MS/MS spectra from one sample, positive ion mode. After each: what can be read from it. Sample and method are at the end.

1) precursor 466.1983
peak 82.928 5; peak 110.097 8 = C7H12N+; peak 120.081 5 = C8H10N+; peak 138.091 28 = C8H12NO+; peak 166.086 100 = C9H12NO2+; peak 263.744 4; peak 301.118 56 = C16H17N2O4+; peak 301.152 4; peak 313.118 47 = C17H17N2O4+; peak 334.903 5; peak 334.938 7; peak 334.976 5; peak 335.046 4; peak 466.196 25 = precursor
Annotation: Ion formula probably C25H28N3O6+. (p = 0.65). Eluted at 5.1 min.

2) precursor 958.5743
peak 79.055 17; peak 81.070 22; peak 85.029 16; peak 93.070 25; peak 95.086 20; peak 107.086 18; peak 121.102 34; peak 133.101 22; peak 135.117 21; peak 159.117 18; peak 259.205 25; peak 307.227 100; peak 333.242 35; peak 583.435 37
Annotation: Low-mass fragments fit 159.117 C12H15+, 135.117 C10H15+, 133.101 C10H13+, 121.102 C9H13+, 107.086 C8H11+, 95.086 C7H11+, 93.070 C7H9+, 85.029 C4H5O2+, 81.070 C6H9+, 79.055 C6H7+. Eluted at 7.4 min.

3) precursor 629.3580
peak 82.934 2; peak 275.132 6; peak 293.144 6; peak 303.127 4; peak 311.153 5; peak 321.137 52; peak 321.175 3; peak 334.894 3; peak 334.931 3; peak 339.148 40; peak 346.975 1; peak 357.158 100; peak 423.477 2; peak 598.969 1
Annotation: Candidate ion formulas, none certain: C29H59O10P2+ (score 0.32, explains 75%). Eluted at 4.4 min.

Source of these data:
Organism: Coreopsis lanceolata
Instrument: Orbitrap Fusion
This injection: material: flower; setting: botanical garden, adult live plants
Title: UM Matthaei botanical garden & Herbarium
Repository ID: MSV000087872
